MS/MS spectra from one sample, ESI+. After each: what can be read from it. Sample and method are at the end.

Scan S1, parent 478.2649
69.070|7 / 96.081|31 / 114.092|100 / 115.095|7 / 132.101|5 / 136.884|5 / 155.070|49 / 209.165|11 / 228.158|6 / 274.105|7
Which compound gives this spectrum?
Small ions: 114.092 C6H12NO+, 96.081 C6H10N+, 69.070 C5H9+. Formula: undetermined. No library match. RT = 3.5 min

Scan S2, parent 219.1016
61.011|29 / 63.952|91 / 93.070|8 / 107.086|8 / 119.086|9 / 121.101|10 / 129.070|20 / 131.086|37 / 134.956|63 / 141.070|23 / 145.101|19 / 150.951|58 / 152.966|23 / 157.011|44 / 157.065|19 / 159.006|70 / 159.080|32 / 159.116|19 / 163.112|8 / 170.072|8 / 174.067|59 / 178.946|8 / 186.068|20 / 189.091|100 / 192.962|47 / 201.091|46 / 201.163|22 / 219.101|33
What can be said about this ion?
Small ions: 141.070 C11H9+, 131.086 C10H11+, 129.070 C10H9+. Formula: undetermined. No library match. RT = 3.5 min

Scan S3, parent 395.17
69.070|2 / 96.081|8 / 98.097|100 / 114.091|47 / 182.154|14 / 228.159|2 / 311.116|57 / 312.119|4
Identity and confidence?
Small ions: 98.097 C6H12N+, 96.081 C6H10N+. Formula: undetermined. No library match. RT = 3.5 min

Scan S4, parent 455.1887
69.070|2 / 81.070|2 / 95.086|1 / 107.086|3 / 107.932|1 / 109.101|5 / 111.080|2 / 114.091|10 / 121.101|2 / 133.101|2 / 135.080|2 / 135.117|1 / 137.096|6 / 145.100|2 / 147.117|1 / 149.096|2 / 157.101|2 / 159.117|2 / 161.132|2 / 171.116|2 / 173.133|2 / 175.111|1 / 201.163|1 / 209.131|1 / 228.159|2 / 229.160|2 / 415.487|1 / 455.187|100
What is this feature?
Small ions: 173.133 C13H17+, 109.101 C8H13+, 107.086 C8H11+. Formula: undetermined. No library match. RT = 3.5 min

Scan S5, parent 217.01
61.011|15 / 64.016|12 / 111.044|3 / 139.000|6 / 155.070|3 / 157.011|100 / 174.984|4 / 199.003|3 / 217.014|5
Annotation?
Formula: undetermined. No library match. RT = 3.5 min

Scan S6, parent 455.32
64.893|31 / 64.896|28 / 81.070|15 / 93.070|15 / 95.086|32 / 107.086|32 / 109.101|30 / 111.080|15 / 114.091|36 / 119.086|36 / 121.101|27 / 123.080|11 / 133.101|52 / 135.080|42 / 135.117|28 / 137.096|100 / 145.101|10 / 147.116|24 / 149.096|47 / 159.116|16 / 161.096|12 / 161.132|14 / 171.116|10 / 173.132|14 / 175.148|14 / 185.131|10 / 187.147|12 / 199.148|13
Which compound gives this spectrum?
Small ions: 119.086 C9H11+, 107.086 C8H11+, 95.086 C7H11+. Formula: undetermined. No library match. RT = 3.5 min

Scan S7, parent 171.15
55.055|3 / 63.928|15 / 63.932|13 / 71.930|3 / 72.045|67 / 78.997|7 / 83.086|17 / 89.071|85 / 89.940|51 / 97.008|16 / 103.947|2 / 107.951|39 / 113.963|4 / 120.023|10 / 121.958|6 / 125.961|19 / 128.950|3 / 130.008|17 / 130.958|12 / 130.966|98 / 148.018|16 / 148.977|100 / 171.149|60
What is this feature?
Small ions: 89.071 C3H9N2O+, 83.086 C6H11+, 72.045 C3H6NO+. Formula: undetermined. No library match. RT = 3.5 min

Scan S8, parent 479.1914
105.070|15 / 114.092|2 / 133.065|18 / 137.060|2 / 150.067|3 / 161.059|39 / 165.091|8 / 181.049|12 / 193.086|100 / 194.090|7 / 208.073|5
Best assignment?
Small ions: 105.070 C8H9+. Formula: undetermined. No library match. RT = 3.5 min

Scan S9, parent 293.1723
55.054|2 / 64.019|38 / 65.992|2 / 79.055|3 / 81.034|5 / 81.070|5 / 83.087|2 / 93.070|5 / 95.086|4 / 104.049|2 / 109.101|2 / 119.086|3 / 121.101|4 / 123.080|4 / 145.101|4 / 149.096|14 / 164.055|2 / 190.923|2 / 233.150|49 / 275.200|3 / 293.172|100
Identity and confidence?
Small ions: 93.070 C7H9+, 81.034 C5H5O+, 64.019 C4H2N+. Formula: undetermined. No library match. RT = 3.6 min

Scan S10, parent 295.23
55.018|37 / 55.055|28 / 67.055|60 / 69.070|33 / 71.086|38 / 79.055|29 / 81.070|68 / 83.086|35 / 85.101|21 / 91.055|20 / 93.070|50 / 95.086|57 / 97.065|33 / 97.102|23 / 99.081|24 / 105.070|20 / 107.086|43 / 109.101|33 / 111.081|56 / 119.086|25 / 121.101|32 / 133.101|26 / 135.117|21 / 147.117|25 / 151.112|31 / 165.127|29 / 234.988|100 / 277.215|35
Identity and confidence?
Small ions: 95.086 C7H11+, 81.070 C6H9+, 67.055 C5H7+. Formula: undetermined. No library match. RT = 3.6 min

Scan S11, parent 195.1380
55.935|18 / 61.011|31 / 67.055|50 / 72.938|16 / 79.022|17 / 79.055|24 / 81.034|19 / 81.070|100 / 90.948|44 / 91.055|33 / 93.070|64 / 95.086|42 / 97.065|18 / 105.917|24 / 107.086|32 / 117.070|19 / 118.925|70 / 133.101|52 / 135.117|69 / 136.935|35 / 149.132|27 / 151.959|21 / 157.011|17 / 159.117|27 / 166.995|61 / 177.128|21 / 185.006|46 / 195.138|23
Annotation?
Small ions: 93.070 C7H9+, 81.070 C6H9+, 67.055 C5H7+. Formula: undetermined. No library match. RT = 3.6 min

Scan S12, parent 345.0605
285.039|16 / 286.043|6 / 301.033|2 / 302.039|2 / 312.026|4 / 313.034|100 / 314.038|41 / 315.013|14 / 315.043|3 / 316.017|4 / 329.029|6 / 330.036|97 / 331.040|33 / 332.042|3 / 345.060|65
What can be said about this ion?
Formula: undetermined. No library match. RT = 3.6 min

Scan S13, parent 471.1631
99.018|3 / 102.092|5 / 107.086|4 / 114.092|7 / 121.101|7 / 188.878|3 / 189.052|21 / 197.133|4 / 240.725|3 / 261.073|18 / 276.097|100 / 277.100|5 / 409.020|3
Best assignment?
Small ions: 114.092 C6H12NO+, 102.092 C5H12NO+. Formula: undetermined. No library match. RT = 3.6 min

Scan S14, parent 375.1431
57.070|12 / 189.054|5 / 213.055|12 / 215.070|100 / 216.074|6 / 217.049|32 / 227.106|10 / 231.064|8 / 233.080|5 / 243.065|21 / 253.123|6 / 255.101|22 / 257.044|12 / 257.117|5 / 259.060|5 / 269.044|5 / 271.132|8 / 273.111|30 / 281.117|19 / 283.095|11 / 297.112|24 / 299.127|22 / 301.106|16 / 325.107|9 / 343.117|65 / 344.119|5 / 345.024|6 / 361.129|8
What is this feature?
Small ions: 57.070 C4H9+. Formula: undetermined. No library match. RT = 3.6 min

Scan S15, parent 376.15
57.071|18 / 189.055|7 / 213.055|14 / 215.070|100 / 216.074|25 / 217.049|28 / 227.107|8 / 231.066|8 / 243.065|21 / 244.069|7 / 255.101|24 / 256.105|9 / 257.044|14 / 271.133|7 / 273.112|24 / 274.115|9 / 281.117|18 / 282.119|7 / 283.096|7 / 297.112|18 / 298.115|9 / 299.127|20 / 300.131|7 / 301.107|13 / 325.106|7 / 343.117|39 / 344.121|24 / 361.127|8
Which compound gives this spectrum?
Small ions: 57.071 C4H9+. Formula: undetermined. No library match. RT = 3.6 min

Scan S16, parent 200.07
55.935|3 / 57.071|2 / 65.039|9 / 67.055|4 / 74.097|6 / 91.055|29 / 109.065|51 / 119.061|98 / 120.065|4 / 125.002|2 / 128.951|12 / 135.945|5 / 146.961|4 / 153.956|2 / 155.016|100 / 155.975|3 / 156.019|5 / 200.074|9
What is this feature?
Small ions: 119.061 C7H7N2+, 109.065 C7H9O+, 91.055 C7H7+. Often a marker: 91.055 (benzyl or tropylium); isomers are possible. Formula: undetermined. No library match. RT = 3.6 min

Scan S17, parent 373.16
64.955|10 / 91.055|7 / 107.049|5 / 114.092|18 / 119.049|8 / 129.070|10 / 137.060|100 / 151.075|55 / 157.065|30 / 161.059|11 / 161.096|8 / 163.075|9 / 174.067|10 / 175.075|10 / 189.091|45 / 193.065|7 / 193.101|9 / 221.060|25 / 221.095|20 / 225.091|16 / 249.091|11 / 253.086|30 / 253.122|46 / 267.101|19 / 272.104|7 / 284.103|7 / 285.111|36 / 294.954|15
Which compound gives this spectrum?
Small ions: 129.070 C10H9+, 114.092 C6H12NO+, 91.055 C7H7+. Formula: undetermined. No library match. RT = 3.6 min

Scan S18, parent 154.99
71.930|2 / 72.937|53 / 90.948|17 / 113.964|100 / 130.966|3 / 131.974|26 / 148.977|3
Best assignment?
Likely inorganic or metal-containing ion. RT = 3.7 min

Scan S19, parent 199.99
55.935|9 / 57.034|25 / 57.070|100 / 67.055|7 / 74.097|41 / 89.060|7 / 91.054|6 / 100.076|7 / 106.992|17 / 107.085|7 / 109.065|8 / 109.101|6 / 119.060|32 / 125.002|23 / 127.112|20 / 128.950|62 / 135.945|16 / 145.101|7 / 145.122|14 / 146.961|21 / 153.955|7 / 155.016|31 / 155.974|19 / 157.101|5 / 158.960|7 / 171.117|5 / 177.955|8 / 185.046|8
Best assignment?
Reads as iron adduct ion (FeC4H13O3Cl+). A better scan would help confirm this. RT = 3.7 min

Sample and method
Source: Euphorbiaceae
Mass spectrometer: Q-Exactive Plus
Study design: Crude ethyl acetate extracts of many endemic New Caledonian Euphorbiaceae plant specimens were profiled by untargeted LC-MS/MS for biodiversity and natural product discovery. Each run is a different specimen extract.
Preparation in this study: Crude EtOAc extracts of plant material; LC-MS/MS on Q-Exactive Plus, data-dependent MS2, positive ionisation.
Setting: New Caledonia
Extract: ethyl acetate
Material: plant crude extract
Method: Q-Exactive Plus, ddMS2, positive mode
Title: New Caledonian Euphorbiaceae part2
Accession: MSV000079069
